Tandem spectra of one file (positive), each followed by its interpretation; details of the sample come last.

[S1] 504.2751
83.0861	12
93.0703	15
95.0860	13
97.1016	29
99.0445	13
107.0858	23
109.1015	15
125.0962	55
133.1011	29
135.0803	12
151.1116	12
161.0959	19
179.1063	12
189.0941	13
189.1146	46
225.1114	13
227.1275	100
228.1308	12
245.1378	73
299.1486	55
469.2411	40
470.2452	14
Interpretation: By mass alone: 151.1116 C10H15O+, 135.0803 C9H11O+, 133.1011 C10H13+, 125.0962 C8H13O+, 109.1015 C8H13+, 107.0858 C8H11+, 99.0445 C5H7O2+, 97.1016 C7H13+, 95.0860 C7H11+, 93.0703 C7H9+, 83.0861 C6H11+. Observed at 4.2 min.

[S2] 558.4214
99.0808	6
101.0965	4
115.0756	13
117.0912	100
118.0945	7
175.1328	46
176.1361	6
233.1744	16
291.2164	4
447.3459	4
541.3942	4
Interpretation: Tentatively PPG (9), CC(O)COC(C)COC(C)COC(C)COC(C)COC(C)COC(C)COC(C)COC(C)CO (C27H56O10, [M+NH4]+). Class: Organooxygen compounds. Observed at 4.2 min.
Peak assignments: 291.2164 C15H31O5+; 233.1744 C12H25O4+; 175.1328 C9H19O3+; 117.0912 C6H13O2+; 115.0756 C6H11O2+; 101.0965 C6H13O+; 99.0808 C6H11O+
Possible structures for C27H56O10 [M+NH4]+ (probability): PPG (9), CC(O)COC(C)COC(C)COC(C)COC(C)COC(C)COC(C)COC(C)COC(C)CO: 67%; other: 33%

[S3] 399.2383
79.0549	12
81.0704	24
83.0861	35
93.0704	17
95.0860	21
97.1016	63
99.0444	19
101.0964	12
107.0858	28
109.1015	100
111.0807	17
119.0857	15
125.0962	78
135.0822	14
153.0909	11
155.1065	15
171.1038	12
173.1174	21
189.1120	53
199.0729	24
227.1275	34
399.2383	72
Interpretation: Ion C21H35O7+, likely [M+H]+ of C21H34O7; structure open. Observed at 4.2 min.
Peak assignments: 399.2383 precursor; 227.1275 C12H19O4+ (C9H16O3 lost); 189.1120 C9H17O4+; 173.1174 C9H17O3+; 155.1065 C9H15O2+; 153.0909 C9H13O2+; 125.0962 C8H13O+; 119.0857 C9H11+; 111.0807 C7H11O+; 109.1015 C8H13+; 107.0858 C8H11+; 101.0964 C6H13O+; 99.0444 C5H7O2+; 97.1016 C7H13+; 95.0860 C7H11+; 93.0704 C7H9+; 83.0861 C6H11+; 81.0704 C6H9+; 79.0549 C6H7+

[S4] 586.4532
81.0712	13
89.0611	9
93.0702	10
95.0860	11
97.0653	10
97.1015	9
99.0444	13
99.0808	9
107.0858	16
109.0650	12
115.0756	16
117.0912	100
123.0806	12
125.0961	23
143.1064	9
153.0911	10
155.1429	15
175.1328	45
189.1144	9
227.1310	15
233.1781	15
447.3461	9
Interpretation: Ion C29H64NO10+, likely [M+NH4]+ of C29H60O10; structure open. Class: Organooxygen compounds. This scan alone may not settle the call. Observed at 4.2 min.
Peak assignments: 233.1781 C15H23NO+•; 227.1310 C15H17NO+•; 175.1328 C9H19O3+; 155.1429 C10H19O+; 153.0911 C9H13O2+; 143.1064 C8H15O2+; 125.0961 C8H13O+; 117.0912 C6H13O2+; 115.0756 C6H11O2+; 109.0650 C7H9O+; 107.0858 C8H11+; 99.0808 C6H11O+; 99.0444 C5H7O2+; 97.1015 C7H13+; 97.0653 C6H9O+; 95.0860 C7H11+; 93.0702 C7H9+
Possible structures for C29H60O10 [M+NH4]+ (probability): CCOCC(C)OCC(C)OCC(C)OCC(C)OCC(C)OCC(C)OCC(C)OCC(C)OCC(C)O: 28%; CCOC(C)COC(C)COC(C)COC(C)COC(C)COC(C)COC(C)COC(C)COC(C)CO: 22%; other: 50%

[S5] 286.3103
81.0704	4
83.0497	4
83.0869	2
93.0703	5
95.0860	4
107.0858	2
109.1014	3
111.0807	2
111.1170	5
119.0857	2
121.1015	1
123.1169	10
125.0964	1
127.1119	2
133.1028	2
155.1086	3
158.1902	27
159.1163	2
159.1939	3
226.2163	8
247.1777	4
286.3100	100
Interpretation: Tentative composition C18H40NO+. Observed at 4.2 min.
Peak assignments: 286.3100 precursor; 158.1902 C10H24N+ (C8H16O lost); 127.1119 C8H15O+ (C10H25N lost); 123.1169 C9H15+ (C9H25NO lost); 111.1170 C8H15+ (C10H25NO lost); 109.1014 C8H13+ (C10H27NO lost); 95.0860 C7H11+ (C11H29NO lost); 81.0704 C6H9+

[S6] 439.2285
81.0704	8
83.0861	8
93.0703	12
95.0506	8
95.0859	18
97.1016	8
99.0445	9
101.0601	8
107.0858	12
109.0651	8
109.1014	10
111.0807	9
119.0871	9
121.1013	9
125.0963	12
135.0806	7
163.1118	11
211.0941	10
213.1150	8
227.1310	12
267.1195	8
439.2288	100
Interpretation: Ion C21H36NaO8+, likely [M+Na]+ of C21H36O8; structure open. This scan alone may not settle the call. Observed at 4.2 min.
Peak assignments: 439.2288 precursor; 267.1195 C12H20NaO5+ (C9H16O3 lost); 211.0941 C9H16NaO4+; 163.1118 C11H15O+; 135.0806 C9H11O+; 125.0963 C8H13O+; 121.1013 C9H13+; 111.0807 C7H11O+; 109.1014 C8H13+; 109.0651 C7H9O+; 107.0858 C8H11+; 101.0601 C5H9O2+; 99.0445 C5H7O2+; 97.1016 C7H13+; 95.0859 C7H11+; 93.0703 C7H9+; 83.0861 C6H11+; 81.0704 C6H9+

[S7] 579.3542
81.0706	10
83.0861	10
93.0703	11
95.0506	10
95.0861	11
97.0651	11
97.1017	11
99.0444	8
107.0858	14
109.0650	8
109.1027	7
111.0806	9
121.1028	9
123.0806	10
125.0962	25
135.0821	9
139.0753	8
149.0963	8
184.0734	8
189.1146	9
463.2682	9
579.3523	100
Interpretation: By mass alone: 149.0963 C10H13O+, 125.0962 C8H13O+, 111.0806 C7H11O+, 109.0650 C7H9O+, 107.0858 C8H11+, 99.0444 C5H7O2+, 97.1017 C7H13+, 97.0651 C6H9O+, 95.0861 C7H11+, 93.0703 C7H9+, 83.0861 C6H11+. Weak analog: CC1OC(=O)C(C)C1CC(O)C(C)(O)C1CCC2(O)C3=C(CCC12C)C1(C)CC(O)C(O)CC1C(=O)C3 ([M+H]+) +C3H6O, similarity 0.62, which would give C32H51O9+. Observed at 4.3 min.

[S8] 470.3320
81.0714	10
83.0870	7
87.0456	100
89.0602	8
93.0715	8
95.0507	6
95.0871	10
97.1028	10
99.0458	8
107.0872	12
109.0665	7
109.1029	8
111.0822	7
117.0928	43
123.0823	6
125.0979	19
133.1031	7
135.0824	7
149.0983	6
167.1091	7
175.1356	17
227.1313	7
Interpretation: Composition C22H48NO9+; not identified further. This scan alone may not settle the call. Some main peaks are unassigned, so the spectrum may be mixed. Observed at 4.3 min.

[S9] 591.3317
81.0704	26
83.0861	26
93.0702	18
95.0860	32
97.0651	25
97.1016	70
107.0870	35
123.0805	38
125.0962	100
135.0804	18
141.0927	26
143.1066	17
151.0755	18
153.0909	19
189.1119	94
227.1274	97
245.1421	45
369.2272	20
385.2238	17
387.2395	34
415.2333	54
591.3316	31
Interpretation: By mass alone: 143.1066 C8H15O2+, 135.0804 C9H11O+, 125.0962 C8H13O+, 97.1016 C7H13+, 97.0651 C6H9O+, 95.0860 C7H11+, 93.0702 C7H9+, 83.0861 C6H11+, 81.0704 C6H9+. Observed at 4.3 min.

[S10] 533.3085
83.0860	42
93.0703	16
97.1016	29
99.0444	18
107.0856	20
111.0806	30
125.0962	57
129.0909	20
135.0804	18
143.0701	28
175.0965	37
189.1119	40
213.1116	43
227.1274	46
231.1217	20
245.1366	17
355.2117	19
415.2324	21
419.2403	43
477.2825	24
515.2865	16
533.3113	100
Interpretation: Tentative composition C30H45O8+. The call may need more than this one scan. Observed at 4.3 min.
Peak assignments: 533.3113 precursor; 415.2324 C21H35O8+ (C9H10 lost); 355.2117 C19H31O6+ (C11H14O2 lost); 231.1217 C11H19O5+; 227.1274 C12H19O4+; 213.1116 C11H17O4+; 189.1119 C9H17O4+; 175.0965 C8H15O4+; 143.0701 C7H11O3+; 135.0804 C9H11O+; 129.0909 C7H13O2+; 125.0962 C8H13O+; 111.0806 C7H11O+; 107.0856 C8H11+; 99.0444 C5H7O2+; 97.1016 C7H13+; 93.0703 C7H9+; 83.0860 C6H11+

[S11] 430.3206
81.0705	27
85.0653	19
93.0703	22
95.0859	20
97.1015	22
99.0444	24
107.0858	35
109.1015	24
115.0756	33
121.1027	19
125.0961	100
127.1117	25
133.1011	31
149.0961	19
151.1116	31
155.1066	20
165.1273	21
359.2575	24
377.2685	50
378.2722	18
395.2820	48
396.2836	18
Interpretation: By mass alone: 165.1273 C11H17O+, 155.1066 C9H15O2+, 151.1116 C10H15O+, 149.0961 C10H13O+, 133.1011 C10H13+, 127.1117 C8H15O+, 125.0961 C8H13O+, 115.0756 C6H11O2+, 109.1015 C8H13+, 107.0858 C8H11+, 99.0444 C5H7O2+, 97.1015 C7H13+, 95.0859 C7H11+, 93.0703 C7H9+, 85.0653 C5H9O+, 81.0705 C6H9+. Observed at 4.3 min.

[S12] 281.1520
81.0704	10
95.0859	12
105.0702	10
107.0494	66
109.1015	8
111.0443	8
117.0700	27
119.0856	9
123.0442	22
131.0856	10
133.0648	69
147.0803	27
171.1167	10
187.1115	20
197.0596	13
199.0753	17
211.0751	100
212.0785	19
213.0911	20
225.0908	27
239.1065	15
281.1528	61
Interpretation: Ion C19H21O2+, likely [M+H]+ of C19H20O2; structure open. Observed at 4.3 min.
Peak assignments: 281.1528 precursor; 239.1065 C16H15O2+ (C3H6 lost); 225.0908 C15H13O2+ (C4H8 lost); 213.0911 C14H13O2+ (C5H8 lost); 211.0751 C14H11O2+ (C5H10 lost); 199.0753 C13H11O2+ (C6H10 lost); 197.0596 C13H9O2+ (C6H12 lost); 187.1115 C13H15O+ (C6H6O lost); 171.1167 C13H15+ (C6H6O2 lost); 147.0803 C10H11O+ (C9H10O lost); 133.0648 C9H9O+ (C10H12O lost); 131.0856 C10H11+ (C9H10O2 lost); 123.0442 C7H7O2+ (C12H14 lost); 119.0856 C9H11+ (C10H10O2 lost); 117.0700 C9H9+ (C10H12O2 lost); 111.0443 C6H7O2+ (C13H14 lost); 109.1015 C8H13+ (C11H8O2 lost); 107.0494 C7H7O+ (C12H14O lost); 105.0702 C8H9+ (C11H12O2 lost); 95.0859 C7H11+ (C12H10O2 lost); 81.0704 C6H9+
Possible structures for C19H20O2 [M+H]+ (probability): Oc1ccc2cc1Oc1ccc(cc1)CCCC=CCC2: 46%; other: 54%

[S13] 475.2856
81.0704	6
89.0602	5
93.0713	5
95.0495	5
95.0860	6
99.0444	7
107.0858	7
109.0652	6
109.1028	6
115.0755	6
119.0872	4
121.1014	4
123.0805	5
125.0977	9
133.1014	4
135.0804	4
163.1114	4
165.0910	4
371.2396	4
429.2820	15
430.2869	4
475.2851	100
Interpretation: Neutral losses: CH2O2 to 429.2820. By mass alone: 135.0804 C9H11O+, 133.1014 C10H13+, 121.1014 C9H13+, 115.0755 C6H11O2+, 109.0652 C7H9O+, 107.0858 C8H11+, 99.0444 C5H7O2+, 95.0860 C7H11+, 95.0495 C6H7O+, 89.0602 C4H9O2+, 81.0704 C6H9+. Observed at 4.3 min.

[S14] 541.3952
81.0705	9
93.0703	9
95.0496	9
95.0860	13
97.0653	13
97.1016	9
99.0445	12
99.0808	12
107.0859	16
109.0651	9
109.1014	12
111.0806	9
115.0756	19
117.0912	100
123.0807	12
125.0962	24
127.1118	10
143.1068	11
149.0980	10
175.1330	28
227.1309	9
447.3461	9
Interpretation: Tentatively PPG (9), CC(O)COC(C)COC(C)COC(C)COC(C)COC(C)COC(C)COC(C)COC(C)CO or a related isomer (C27H56O10, [M+H]+). Observed at 4.3 min.
Peak assignments: 175.1330 C9H19O3+; 143.1068 C8H15O2+; 127.1118 C8H15O+; 125.0962 C8H13O+; 117.0912 C6H13O2+; 115.0756 C6H11O2+; 111.0806 C7H11O+; 109.1014 C8H13+; 109.0651 C7H9O+; 107.0859 C8H11+; 99.0808 C6H11O+; 99.0445 C5H7O2+; 97.1016 C7H13+; 97.0653 C6H9O+; 95.0860 C7H11+; 95.0496 C6H7O+; 93.0703 C7H9+; 81.0705 C6H9+
Possible structures for C27H56O10 [M+H]+ (probability): PPG (9), CC(O)COC(C)COC(C)COC(C)COC(C)COC(C)COC(C)COC(C)COC(C)CO: 32%; other: 68%

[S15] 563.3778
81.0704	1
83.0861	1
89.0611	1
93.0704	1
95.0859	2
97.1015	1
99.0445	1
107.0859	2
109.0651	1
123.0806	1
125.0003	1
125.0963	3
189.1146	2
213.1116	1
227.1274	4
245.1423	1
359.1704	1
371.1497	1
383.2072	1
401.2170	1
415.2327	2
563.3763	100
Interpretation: Tentatively PPG (9), CC(O)COC(C)COC(C)COC(C)COC(C)COC(C)COC(C)COC(C)COC(C)CO (C27H56O10, [M+Na]+). Another ion of the same compound would help confirm this. Observed at 4.3 min.
Peak assignments: 563.3763 precursor; 227.1274 C12H19O4+; 213.1116 C11H17O4+; 125.0963 C8H13O+; 109.0651 C7H9O+; 107.0859 C8H11+; 99.0445 C5H7O2+; 97.1015 C7H13+; 95.0859 C7H11+; 93.0704 C7H9+; 83.0861 C6H11+; 81.0704 C6H9+

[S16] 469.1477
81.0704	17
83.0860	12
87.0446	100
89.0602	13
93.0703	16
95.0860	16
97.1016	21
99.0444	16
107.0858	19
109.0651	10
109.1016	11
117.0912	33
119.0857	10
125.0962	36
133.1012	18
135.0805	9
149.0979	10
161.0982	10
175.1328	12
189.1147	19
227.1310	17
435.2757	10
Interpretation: By mass alone: 135.0805 C9H11O+, 133.1012 C10H13+, 125.0962 C8H13O+, 119.0857 C9H11+, 117.0912 C6H13O2+, 109.1016 C8H13+, 109.0651 C7H9O+, 107.0858 C8H11+, 99.0444 C5H7O2+, 97.1016 C7H13+, 95.0860 C7H11+, 93.0703 C7H9+, 89.0602 C4H9O2+, 87.0446 C4H7O2+, 83.0860 C6H11+, 81.0704 C6H9+. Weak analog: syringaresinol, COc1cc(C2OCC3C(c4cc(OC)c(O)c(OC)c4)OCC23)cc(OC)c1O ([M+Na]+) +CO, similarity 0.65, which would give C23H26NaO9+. Observed at 4.3 min.

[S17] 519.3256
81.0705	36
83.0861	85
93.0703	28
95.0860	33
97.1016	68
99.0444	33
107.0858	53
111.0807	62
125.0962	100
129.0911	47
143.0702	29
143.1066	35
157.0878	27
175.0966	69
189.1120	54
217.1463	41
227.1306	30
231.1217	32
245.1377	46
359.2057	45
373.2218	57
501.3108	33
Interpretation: By mass alone: 143.1066 C8H15O2+, 143.0702 C7H11O3+, 129.0911 C7H13O2+, 125.0962 C8H13O+, 111.0807 C7H11O+, 107.0858 C8H11+, 99.0444 C5H7O2+, 97.1016 C7H13+, 95.0860 C7H11+, 93.0703 C7H9+, 83.0861 C6H11+, 81.0705 C6H9+. Observed at 4.3 min.

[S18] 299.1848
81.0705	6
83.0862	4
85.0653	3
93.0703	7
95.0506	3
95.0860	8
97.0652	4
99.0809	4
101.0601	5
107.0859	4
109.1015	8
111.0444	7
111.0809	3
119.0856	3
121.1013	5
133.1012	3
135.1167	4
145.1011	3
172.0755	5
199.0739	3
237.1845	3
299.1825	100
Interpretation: Ranked ion formulas (unconfirmed): C16H27O5+ 0.75. Assuming C16H27O5+: assigned ions: 237.1845 C15H25O2+, 145.1011 C11H13+, 135.1167 C10H15+, 133.1012 C10H13+, 121.1013 C9H13+, 119.0856 C9H11+, 111.0809 C7H11O+, 111.0444 C6H7O2+, 109.1015 C8H13+, 107.0859 C8H11+, 101.0601 C5H9O2+, 99.0809 C6H11O+, 97.0652 C6H9O+, 95.0860 C7H11+, 93.0703 C7H9+, 85.0653 C5H9O+, 83.0862 C6H11+, 81.0705 C6H9+. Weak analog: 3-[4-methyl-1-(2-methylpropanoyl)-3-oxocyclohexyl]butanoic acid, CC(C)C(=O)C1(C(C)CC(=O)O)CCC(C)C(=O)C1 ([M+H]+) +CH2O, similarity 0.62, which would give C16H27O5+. Observed at 4.3 min.

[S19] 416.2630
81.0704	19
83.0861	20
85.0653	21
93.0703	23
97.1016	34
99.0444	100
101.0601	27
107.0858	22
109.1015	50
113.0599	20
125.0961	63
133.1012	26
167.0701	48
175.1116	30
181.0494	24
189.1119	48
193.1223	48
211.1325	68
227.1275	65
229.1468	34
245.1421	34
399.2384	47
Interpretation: Ion C21H38NO7+, likely [M+NH4]+ of C21H34O7; structure open. Observed at 4.3 min.
Peak assignments: 399.2384 C21H35O7+ (NH3 lost); 227.1275 C12H19O4+ (C9H19NO3 lost); 211.1325 C12H19O3+; 193.1223 C12H17O2+; 189.1119 C9H17O4+; 181.0494 C9H9O4+; 175.1116 C12H15O+; 167.0701 C9H11O3+; 133.1012 C10H13+; 125.0961 C8H13O+; 113.0599 C6H9O2+; 109.1015 C8H13+; 107.0858 C8H11+; 101.0601 C5H9O2+; 99.0444 C5H7O2+; 97.1016 C7H13+; 93.0703 C7H9+; 85.0653 C5H9O+; 83.0861 C6H11+; 81.0704 C6H9+

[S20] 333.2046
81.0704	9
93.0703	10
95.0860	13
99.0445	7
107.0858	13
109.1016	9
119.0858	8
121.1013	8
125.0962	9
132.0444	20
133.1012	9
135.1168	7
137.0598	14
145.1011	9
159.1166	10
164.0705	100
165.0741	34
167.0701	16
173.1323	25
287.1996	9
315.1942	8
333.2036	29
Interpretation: Composition C20H29O4+; not identified further. This scan alone may not settle the call. Some main peaks are unassigned, so the spectrum may be mixed. Observed at 4.3 min.

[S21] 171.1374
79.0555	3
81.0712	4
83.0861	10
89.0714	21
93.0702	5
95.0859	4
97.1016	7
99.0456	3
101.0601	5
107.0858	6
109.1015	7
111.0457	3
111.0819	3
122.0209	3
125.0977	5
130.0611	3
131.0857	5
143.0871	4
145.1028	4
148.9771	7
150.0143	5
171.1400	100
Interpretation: By mass alone: 109.1015 C8H13+, 101.0601 C5H9O2+, 97.1016 C7H13+, 95.0859 C7H11+, 83.0861 C6H11+. Observed at 4.3 min.

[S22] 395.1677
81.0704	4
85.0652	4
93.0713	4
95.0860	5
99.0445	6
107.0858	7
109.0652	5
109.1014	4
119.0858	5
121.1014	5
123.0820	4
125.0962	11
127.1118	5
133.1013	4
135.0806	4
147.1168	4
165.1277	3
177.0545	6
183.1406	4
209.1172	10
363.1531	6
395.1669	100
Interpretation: By mass alone: 165.1277 C11H17O+, 147.1168 C11H15+, 135.0806 C9H11O+, 133.1013 C10H13+, 127.1118 C8H15O+, 125.0962 C8H13O+, 121.1014 C9H13+, 119.0858 C9H11+, 109.1014 C8H13+, 109.0652 C7H9O+, 107.0858 C8H11+, 99.0445 C5H7O2+, 95.0860 C7H11+, 85.0652 C5H9O+, 81.0704 C6H9+. Observed at 4.3 min.

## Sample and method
Listed for the study as a whole: Homo sapiens, environmental samples
Instrument: Orbitrap (Q-Exactive)
Study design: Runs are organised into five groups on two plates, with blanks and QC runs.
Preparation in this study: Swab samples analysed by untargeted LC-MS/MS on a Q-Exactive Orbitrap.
Run details: material: swab
